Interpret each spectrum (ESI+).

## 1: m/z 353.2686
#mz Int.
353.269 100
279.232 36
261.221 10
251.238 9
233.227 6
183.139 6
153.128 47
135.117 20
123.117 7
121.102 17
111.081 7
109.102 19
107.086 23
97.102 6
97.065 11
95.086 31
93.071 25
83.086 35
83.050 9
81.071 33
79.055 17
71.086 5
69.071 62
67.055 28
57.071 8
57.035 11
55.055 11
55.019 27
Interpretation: A weak lead: MG 18:2;O, C21H38O5, [M+H-H2O]+. It comes off at 289 s.
Fragment ions: 55.019 C3H3O+ | 55.055 C4H7+ | 57.035 C3H5O+ | 57.071 C4H9+ | 67.055 C5H7+ | 69.071 C5H9+ | 71.086 C5H11+ | 79.055 C6H7+ | 81.071 C6H9+ | 83.050 C5H7O+ | 83.086 C6H11+ | 93.071 C7H9+ | 95.086 C7H11+ | 97.065 C6H9O+ | 97.102 C7H13+ | 107.086 C8H11+ | 109.102 C8H13+ | 111.081 C7H11O+ | 123.117 C9H15+ | 153.128 C10H17O+ | 183.139 C11H19O2+ | 233.227 C17H29+ | 251.238 C17H31O+ | 261.221 C18H29O+ (loss of C3H8O3) | 279.232 C18H31O2+ (loss of C3H6O2) | 353.269 C21H37O4+ (precursor)

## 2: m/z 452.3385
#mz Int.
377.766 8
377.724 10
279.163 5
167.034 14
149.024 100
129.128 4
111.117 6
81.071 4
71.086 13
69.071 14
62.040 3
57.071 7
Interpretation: Low-mass fragments fit 111.117 C8H15+, 71.086 C5H11+, 69.071 C5H9+, 57.071 C4H9+. It comes off at 338 s.

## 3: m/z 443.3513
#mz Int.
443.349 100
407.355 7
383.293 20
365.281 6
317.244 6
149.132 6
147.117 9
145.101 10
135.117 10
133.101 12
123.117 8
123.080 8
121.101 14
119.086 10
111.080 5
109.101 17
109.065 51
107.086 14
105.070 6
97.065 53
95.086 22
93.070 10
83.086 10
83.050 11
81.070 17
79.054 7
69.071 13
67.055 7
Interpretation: Formula candidates: C29H47O3+ 0.80. Under C29H47O3+: main product ions: 123.117 C9H15+, 123.080 C8H11O+, 119.086 C9H11+, 111.080 C7H11O+, 109.101 C8H13+, 109.065 C7H9O+, 107.086 C8H11+, 105.070 C8H9+, 97.065 C6H9O+, 95.086 C7H11+, 93.070 C7H9+, 83.086 C6H11+, 83.050 C5H7O+, 81.070 C6H9+, 79.054 C6H7+, 69.071 C5H9+, 67.055 C5H7+. It comes off at 383 s.

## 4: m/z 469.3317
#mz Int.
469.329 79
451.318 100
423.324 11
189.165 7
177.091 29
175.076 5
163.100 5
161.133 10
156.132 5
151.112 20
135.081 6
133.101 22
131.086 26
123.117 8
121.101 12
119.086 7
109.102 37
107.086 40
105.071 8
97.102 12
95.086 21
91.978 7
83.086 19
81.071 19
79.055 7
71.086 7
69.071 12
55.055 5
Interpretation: Low-mass fragments fit 161.133 C12H17+, 131.086 C10H11+, 123.117 C9H15+, 119.086 C9H11+, 109.102 C8H13+, 107.086 C8H11+, 105.071 C8H9+, 97.102 C7H13+, 95.086 C7H11+, 83.086 C6H11+, 81.071 C6H9+, 79.055 C6H7+, 71.086 C5H11+, 69.071 C5H9+, 55.055 C4H7+. Formula candidates: C22H49N2O6S+ 0.25. It comes off at 379 s.

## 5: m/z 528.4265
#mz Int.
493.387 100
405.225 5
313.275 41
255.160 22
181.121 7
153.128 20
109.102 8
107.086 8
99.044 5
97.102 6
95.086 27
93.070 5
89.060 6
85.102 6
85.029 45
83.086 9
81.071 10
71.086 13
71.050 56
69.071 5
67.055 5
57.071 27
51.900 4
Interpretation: Tentative composition C30H58NO6+. It comes off at 416 s.
Fragment ions: 57.071 C4H9+ | 67.055 C5H7+ | 69.071 C5H9+ | 71.050 C4H7O+ | 71.086 C5H11+ | 81.071 C6H9+ | 83.086 C6H11+ | 85.029 C4H5O2+ | 85.102 C6H13+ | 93.070 C7H9+ | 95.086 C7H11+ | 97.102 C7H13+ | 99.044 C5H7O2+ | 107.086 C8H11+ | 109.102 C8H13+ | 153.128 C10H17O+ | 255.160 C14H23O4+ | 313.275 C19H37O3+ | 493.387 C30H53O5+ (loss of H2O + NH3)

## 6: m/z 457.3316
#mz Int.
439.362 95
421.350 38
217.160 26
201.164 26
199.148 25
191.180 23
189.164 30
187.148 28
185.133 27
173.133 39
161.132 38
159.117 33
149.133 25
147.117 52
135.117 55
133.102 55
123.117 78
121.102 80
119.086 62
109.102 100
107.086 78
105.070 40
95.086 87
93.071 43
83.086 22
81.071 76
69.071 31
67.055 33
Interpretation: Ion formula C29H45O4+; adduct and structure open. This scan alone may not settle the call. It comes off at 305 s.
Fragment ions: 67.055 C5H7+ | 69.071 C5H9+ | 81.071 C6H9+ | 83.086 C6H11+ | 93.071 C7H9+ | 95.086 C7H11+ | 105.070 C8H9+ | 107.086 C8H11+ | 109.102 C8H13+ | 119.086 C9H11+ | 123.117 C9H15+ | 149.133 C11H17+ | 159.117 C12H15+ | 161.132 C12H17+ | 173.133 C13H17+ | 185.133 C14H17+ | 187.148 C14H19+ | 189.164 C14H21+ | 191.180 C14H23+ | 199.148 C15H19+ | 201.164 C15H21+ | 217.160 C15H21O+

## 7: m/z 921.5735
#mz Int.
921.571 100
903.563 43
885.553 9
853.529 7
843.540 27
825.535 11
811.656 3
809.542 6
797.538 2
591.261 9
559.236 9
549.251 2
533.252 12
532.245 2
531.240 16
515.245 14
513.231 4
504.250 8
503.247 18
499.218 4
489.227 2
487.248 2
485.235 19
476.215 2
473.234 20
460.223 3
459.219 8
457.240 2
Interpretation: Precursor loses H2O to 903.563, 2 H2O to 885.553. It comes off at 491 s.

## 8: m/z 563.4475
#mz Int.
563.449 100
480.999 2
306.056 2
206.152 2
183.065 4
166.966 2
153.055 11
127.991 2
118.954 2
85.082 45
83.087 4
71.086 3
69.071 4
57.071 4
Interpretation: Low-mass fragments fit 83.087 C6H11+, 71.086 C5H11+, 69.071 C5H9+, 57.071 C4H9+. It comes off at 302 s.

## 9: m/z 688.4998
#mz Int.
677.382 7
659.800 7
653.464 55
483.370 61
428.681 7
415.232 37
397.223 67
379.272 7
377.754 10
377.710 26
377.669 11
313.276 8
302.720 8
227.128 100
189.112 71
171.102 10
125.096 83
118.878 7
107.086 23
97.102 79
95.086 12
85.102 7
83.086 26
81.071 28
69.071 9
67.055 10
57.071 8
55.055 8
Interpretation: Tentative composition C37H70NO10+. It comes off at 410 s.
Fragment ions: 55.055 C4H7+ | 57.071 C4H9+ | 67.055 C5H7+ | 69.071 C5H9+ | 81.071 C6H9+ | 83.086 C6H11+ | 85.102 C6H13+ | 95.086 C7H11+ | 97.102 C7H13+ | 107.086 C8H11+ | 125.096 C8H13O+ | 171.102 C9H15O3+ | 189.112 C9H17O4+ | 227.128 C12H19O4+ | 313.276 C19H37O3+ | 379.272 C19H39O7+ | 415.232 C21H35O8+ | 483.370 C28H51O6+ | 653.464 C37H65O9+ (loss of H2O + NH3)

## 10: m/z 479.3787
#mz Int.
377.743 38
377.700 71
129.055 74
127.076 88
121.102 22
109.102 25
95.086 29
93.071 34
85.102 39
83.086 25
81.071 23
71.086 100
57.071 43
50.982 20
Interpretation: Low-mass fragments fit 109.102 C8H13+, 95.086 C7H11+, 93.071 C7H9+, 85.102 C6H13+, 83.086 C6H11+, 81.071 C6H9+, 71.086 C5H11+, 57.071 C4H9+. It comes off at 419 s.

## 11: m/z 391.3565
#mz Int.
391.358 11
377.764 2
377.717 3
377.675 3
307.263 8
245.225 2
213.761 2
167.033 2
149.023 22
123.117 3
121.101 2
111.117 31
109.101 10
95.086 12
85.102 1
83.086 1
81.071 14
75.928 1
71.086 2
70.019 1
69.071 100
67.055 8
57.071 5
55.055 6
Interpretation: Formula candidates: C26H47O2+ 0.83. Under C26H47O2+: peaks explained: 307.263 C20H35O2+, 111.117 C8H15+, 109.101 C8H13+, 95.086 C7H11+, 81.071 C6H9+, 69.071 C5H9+, 67.055 C5H7+, 57.071 C4H9+, 55.055 C4H7+. It comes off at 382 s.

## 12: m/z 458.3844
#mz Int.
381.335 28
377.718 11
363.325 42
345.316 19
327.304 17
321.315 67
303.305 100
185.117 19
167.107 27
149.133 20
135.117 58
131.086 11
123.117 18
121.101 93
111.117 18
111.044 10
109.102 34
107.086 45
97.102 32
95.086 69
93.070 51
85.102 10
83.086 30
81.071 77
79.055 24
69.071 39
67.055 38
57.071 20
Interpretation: Tentative composition C26H52NO5+. It comes off at 409 s.
Fragment ions: 57.071 C4H9+ | 67.055 C5H7+ | 69.071 C5H9+ | 79.055 C6H7+ | 81.071 C6H9+ | 83.086 C6H11+ | 85.102 C6H13+ | 93.070 C7H9+ | 95.086 C7H11+ | 97.102 C7H13+ | 107.086 C8H11+ | 109.102 C8H13+ | 111.044 C6H7O2+ | 111.117 C8H15+ | 123.117 C9H15+ | 131.086 C10H11+ | 149.133 C11H17+ | 167.107 C10H15O2+ | 185.117 C10H17O3+ | 321.315 C22H41O+ | 327.304 C24H39+ | 345.316 C24H41O+ | 363.325 C24H43O2+ (loss of C2H9NO3) | 381.335 C24H45O3+ (loss of C2H7NO2)

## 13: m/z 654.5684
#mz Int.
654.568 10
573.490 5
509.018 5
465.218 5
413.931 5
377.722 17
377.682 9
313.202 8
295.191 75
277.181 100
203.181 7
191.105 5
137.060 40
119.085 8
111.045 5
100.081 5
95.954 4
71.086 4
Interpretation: Formula candidates: C39H76NO6+ 0.68. Top candidate: [M+NH4]+ of C39H72O6. Under C39H76NO6+: fragment formulas: 573.490 C37H65O4+, 313.202 C17H29O5+, 295.191 C17H27O4+, 277.181 C17H25O3+, 203.181 C15H23+, 137.060 C8H9O2+, 119.085 C9H11+, 111.045 C6H7O2+. It comes off at 444 s.

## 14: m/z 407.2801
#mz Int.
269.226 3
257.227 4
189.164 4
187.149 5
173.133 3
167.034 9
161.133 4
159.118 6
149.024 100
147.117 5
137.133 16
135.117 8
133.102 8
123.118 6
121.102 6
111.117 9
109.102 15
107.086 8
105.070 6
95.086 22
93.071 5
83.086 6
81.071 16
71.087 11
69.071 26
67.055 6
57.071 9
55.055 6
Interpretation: Formula candidates: C24H39O5+ 0.81. Top candidate: [M+H]+ of C24H38O5. Under C24H39O5+: fragment formulas: 257.227 C19H29+, 189.164 C14H21+, 187.149 C14H19+, 167.034 C8H7O4+, 161.133 C12H17+, 159.118 C12H15+, 149.024 C8H5O3+, 137.133 C10H17+, 123.118 C9H15+, 111.117 C8H15+, 109.102 C8H13+, 107.086 C8H11+, 105.070 C8H9+, 95.086 C7H11+, 93.071 C7H9+, 83.086 C6H11+, 81.071 C6H9+, 71.087 C5H11+, 69.071 C5H9+, 67.055 C5H7+, 57.071 C4H9+, 55.055 C4H7+. It comes off at 338 s.

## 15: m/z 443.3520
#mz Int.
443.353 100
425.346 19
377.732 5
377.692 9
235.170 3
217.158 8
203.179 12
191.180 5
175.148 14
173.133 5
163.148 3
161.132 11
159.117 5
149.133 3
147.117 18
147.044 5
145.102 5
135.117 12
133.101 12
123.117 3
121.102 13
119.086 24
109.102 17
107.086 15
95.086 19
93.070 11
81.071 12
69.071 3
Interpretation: Ion C29H47O3+, likely [M+H]+ of C29H46O3; structure open. It comes off at 265 s.
Fragment ions: 69.071 C5H9+ | 81.071 C6H9+ | 93.070 C7H9+ | 95.086 C7H11+ | 107.086 C8H11+ | 109.102 C8H13+ | 119.086 C9H11+ | 123.117 C9H15+ | 147.044 C9H7O2+ | 149.133 C11H17+ | 159.117 C12H15+ | 161.132 C12H17+ | 163.148 C12H19+ | 173.133 C13H17+ | 175.148 C13H19+ | 191.180 C14H23+ | 203.179 C15H23+ | 235.170 C15H23O2+ | 443.353 C29H47O3+ (precursor)

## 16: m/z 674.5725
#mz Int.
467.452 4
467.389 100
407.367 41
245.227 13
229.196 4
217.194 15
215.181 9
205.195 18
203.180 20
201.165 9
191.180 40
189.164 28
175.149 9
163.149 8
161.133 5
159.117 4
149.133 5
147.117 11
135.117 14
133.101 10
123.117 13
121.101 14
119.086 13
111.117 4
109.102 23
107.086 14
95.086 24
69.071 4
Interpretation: Low-mass fragments fit 163.149 C12H19+, 123.117 C9H15+, 119.086 C9H11+, 109.102 C8H13+, 107.086 C8H11+, 95.086 C7H11+. It comes off at 479 s.

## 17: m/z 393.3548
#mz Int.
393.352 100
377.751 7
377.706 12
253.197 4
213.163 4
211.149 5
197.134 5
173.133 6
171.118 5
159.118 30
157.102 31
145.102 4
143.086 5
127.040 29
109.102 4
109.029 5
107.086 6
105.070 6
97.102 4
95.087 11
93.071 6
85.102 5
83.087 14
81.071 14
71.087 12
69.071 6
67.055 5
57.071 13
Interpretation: Low-mass fragments fit 173.133 C13H17+, 171.118 C13H15+, 159.118 C12H15+, 157.102 C12H13+, 143.086 C11H11+, 127.040 C6H7O3+, 109.102 C8H13+, 109.029 C6H5O2+, 107.086 C8H11+, 105.070 C8H9+, 97.102 C7H13+, 95.087 C7H11+, 93.071 C7H9+, 85.102 C6H13+, 83.087 C6H11+, 81.071 C6H9+, 71.087 C5H11+, 69.071 C5H9+, 67.055 C5H7+, 57.071 C4H9+. It comes off at 439 s.

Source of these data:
Organism or sample type: Cerbera manghas
Acquired on: Q Exactive
Study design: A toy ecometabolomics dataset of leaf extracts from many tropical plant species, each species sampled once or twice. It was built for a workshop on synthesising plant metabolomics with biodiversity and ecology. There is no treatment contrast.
Run details: extract: ethyl acetate (100%); material: leaves; method: Q Exactive, reverse phase C18, ESI positive
Data set: sdiv ecometabolomics toydataset
Tags: ecometabolomics
Accession: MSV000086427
